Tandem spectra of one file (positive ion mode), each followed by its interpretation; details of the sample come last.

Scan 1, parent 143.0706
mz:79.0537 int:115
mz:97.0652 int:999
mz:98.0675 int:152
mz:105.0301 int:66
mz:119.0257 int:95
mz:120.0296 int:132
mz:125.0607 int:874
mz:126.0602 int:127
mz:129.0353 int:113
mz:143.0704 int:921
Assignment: Ion formula C7H11O3+; adduct and structure open. This scan alone may not settle the call. Retention time: 0.5 min.

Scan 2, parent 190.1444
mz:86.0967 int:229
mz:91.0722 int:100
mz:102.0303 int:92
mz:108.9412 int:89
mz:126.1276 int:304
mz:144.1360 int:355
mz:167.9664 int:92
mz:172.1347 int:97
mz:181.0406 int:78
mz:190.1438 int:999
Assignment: Ion C9H20NO3+, likely [M+H]+ of C9H19NO3; structure open. Retention time: 0.5 min.

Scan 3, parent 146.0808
mz:84.0829 int:81
mz:86.0608 int:498 = C4H8NO+
mz:97.0647 int:36
mz:99.0434 int:36
mz:100.0737 int:36
mz:100.9902 int:42
mz:104.0724 int:48
mz:122.0218 int:36
mz:128.0704 int:999 = C6H10NO2+
mz:146.0795 int:139 = C6H12NO3+ precursor
Assignment: Ion C6H12NO3+, likely [M+H]+ of C6H11NO3; structure open. Retention time: 0.5 min.

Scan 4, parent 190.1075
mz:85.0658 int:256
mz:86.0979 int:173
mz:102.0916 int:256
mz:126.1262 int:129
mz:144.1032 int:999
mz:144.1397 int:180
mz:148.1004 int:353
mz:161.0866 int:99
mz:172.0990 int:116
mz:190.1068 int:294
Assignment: Ion formula C8H16NO4+; adduct and structure open. This scan alone may not settle the call. Retention time: 0.6 min.

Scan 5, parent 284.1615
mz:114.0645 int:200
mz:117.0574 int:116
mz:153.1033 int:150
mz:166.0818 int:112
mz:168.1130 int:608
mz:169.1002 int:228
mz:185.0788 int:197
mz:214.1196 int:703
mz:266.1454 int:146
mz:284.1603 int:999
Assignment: Tentative formulas, best first: C11H27NO5P+, score 0.18. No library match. Retention time: 0.7 min.

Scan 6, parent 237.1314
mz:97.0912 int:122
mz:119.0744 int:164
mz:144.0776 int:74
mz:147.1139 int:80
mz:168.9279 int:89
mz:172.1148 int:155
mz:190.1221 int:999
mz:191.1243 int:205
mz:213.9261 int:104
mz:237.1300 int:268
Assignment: Ion C13H18NO3+, likely [M+H]+ of C13H17NO3; structure open. What was isolated is the M+1 isotope of that ion. Retention time: 1.6 min.

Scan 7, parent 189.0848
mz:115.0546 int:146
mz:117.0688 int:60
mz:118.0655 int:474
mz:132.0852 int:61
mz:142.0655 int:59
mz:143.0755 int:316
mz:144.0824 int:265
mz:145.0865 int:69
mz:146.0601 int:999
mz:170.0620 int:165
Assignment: No confident formula. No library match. Retention time: 1.6 min.

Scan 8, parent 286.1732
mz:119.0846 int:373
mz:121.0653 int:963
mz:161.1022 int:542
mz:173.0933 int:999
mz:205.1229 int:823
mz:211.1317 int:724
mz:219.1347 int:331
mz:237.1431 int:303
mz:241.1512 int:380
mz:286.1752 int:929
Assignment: Neutral losses: CH3NO to 241.1512. Low-mass fragments fit 119.0846 C9H11+. No confident formula. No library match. Retention time: 2.0 min.

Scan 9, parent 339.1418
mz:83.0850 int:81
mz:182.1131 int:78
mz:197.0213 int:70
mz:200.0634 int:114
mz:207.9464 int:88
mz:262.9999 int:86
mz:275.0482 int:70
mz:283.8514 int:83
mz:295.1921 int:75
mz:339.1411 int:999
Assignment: Best ion formula, uncertain: C15H24NaO7+. Another ion of the same compound would help confirm this. Retention time: 2.1 min.

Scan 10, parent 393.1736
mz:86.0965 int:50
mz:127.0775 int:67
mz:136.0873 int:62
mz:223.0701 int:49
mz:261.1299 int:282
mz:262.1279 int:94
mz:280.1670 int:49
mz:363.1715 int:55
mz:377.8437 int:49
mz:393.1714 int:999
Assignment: Neutral losses: C5H8O4 to 261.1299. Low-mass fragments fit 86.0965 C5H12N+. Often a marker: 86.0965 (leucine or isoleucine immonium); isomers are possible. No confident formula. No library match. Retention time: 2.1 min.

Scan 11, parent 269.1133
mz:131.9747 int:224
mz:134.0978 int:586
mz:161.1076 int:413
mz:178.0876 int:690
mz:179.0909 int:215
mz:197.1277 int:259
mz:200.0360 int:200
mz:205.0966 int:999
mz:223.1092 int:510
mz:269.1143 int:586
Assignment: Best ion formula, uncertain: C12H17N2O5+. This scan alone may not settle the call. Retention time: 2.2 min.

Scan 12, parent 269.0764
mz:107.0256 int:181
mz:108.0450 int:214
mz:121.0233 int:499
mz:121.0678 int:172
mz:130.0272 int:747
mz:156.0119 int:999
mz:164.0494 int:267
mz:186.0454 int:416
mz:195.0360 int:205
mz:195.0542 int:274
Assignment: Low-mass fragments fit 108.0450 C6H6NO+. No confident formula. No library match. Retention time: 2.6 min.

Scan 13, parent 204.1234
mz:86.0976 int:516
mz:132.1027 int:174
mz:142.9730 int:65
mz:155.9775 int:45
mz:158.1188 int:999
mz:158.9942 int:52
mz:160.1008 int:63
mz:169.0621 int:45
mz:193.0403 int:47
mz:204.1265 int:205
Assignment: Best ion formula, uncertain: C9H18NO4+. This scan alone may not settle the call. Retention time: 2.7 min.

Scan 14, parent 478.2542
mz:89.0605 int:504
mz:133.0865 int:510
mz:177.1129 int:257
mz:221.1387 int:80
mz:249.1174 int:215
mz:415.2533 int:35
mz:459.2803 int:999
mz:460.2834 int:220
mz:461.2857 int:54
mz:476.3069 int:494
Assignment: Low-mass fragments fit 89.0605 C4H9O2+. Often a marker: 89.0605 (polyethylene glycol unit); isomers are possible. No confident formula. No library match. Retention time: 2.7 min.

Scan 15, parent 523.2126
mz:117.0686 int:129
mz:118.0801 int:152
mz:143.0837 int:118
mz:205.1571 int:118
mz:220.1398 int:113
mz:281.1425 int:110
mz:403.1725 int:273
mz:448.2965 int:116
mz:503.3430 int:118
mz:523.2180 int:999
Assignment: No confident formula. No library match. Retention time: 4.5 min.

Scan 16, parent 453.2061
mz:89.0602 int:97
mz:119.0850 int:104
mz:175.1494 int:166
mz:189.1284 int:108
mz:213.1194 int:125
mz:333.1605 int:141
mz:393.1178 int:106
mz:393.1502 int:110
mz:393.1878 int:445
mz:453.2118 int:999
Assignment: Best ion formula, uncertain: C21H34NaO9+. This scan alone may not settle the call. Retention time: 4.7 min.

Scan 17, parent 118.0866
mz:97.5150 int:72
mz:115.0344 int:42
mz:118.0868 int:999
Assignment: Best ion formula, uncertain: C5H12NO2+. This scan alone may not settle the call. Retention time: 4.7 min.

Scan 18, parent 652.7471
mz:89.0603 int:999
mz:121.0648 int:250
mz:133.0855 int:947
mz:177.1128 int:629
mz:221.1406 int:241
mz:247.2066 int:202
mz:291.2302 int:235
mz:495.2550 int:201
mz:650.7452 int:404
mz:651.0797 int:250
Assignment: Low-mass fragments fit 121.0648 C8H9O+, 89.0603 C4H9O2+. Often a marker: 89.0603 (polyethylene glycol unit); isomers are possible. No confident formula. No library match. Retention time: 6.1 min.

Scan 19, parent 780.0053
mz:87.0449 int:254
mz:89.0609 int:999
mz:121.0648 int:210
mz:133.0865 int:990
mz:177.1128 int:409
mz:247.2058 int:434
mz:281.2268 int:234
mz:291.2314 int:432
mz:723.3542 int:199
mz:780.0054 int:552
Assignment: Low-mass fragments fit 121.0648 C8H9O+, 87.0449 C4H7O2+. No confident formula. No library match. Retention time: 6.2 min.

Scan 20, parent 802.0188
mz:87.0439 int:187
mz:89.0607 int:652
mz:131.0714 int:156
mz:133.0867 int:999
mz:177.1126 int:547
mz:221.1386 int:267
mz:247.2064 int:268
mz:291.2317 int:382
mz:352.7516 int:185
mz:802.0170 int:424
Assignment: Low-mass fragments fit 87.0439 C4H7O2+. No confident formula. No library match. Retention time: 6.2 min.

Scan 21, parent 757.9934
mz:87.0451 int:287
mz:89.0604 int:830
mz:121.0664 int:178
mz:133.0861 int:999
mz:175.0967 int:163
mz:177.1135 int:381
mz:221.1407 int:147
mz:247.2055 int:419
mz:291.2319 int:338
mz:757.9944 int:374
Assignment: Low-mass fragments fit 89.0604 C4H9O2+. Often a marker: 89.0604 (polyethylene glycol unit); isomers are possible. No confident formula. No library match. Retention time: 6.2 min.

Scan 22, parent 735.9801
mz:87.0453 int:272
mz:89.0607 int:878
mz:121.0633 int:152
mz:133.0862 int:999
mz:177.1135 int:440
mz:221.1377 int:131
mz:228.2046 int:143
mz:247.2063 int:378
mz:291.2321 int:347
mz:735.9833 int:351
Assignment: No confident formula. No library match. Retention time: 6.2 min.

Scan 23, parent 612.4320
mz:87.0451 int:23
mz:89.0603 int:32
mz:103.0402 int:25
mz:133.0861 int:36
mz:191.0893 int:20
mz:255.2317 int:999 = C16H31O2+
mz:256.2361 int:170
mz:257.2425 int:21
mz:595.4104 int:62
mz:612.4325 int:319 = C30H62NO11+ precursor
Assignment: Ion C30H62NO11+, likely [M+NH4]+ of C30H58O11; structure open. Retention time: 6.9 min.
Chance of each structure for C30H58O11 [M+NH4]+: CCCCCCCCCCCCCC(=O)OCCOCCOCCOCCOCCOCCOCCOCC(=O)O (in silico) (20%); not listed (80%)

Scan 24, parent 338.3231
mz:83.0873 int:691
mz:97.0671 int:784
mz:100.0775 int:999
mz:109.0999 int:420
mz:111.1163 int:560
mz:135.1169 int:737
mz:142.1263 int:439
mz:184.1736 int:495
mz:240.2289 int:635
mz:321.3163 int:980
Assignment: Low-mass fragments fit 135.1169 C10H15+, 111.1163 C8H15+. No confident formula. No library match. Retention time: 8.4 min.

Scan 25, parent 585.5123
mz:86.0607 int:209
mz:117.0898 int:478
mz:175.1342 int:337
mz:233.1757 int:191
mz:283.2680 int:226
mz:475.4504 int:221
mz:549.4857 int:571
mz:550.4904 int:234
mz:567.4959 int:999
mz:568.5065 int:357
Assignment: Best ion formula, uncertain: C35H69O6+. This scan alone may not settle the call. Retention time: 8.6 min.

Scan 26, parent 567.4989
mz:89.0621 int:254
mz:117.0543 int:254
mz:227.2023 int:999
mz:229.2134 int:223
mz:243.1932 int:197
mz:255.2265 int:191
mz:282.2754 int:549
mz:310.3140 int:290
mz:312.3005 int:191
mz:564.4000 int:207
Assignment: Low-mass fragments fit 117.0543 C5H9O3+. No confident formula. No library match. Retention time: 8.6 min.

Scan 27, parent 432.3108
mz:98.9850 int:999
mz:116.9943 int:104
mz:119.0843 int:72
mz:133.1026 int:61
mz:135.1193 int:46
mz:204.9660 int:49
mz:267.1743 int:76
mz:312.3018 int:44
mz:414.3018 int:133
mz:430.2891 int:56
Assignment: Best ion formula, uncertain: C26H42NO4+. Much of the strong signal is not assigned to this ion. Retention time: 10.1 min.

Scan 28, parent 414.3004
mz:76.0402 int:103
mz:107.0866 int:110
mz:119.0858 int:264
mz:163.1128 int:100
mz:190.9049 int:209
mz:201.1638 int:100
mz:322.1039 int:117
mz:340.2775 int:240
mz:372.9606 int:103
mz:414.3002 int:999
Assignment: Best ion formula, uncertain: C26H40NO3+. Retention time: 10.1 min.

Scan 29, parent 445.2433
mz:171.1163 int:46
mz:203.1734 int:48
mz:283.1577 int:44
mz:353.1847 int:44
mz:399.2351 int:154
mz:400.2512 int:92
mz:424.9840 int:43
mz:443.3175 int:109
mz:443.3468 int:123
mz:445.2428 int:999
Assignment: Neutral losses: CH2O2 to 399.2351. Low-mass fragments fit 171.1163 C13H15+. No confident formula. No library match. Retention time: 10.5 min.

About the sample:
Sample origin: Homo sapiens
MS platform: maXis
Study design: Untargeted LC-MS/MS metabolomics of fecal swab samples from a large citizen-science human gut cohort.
Material: feces
Clinical group: unhealthy (not otherwise specified)
Extract: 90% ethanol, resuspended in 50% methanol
Study: AmericanGut3K dataset
Repository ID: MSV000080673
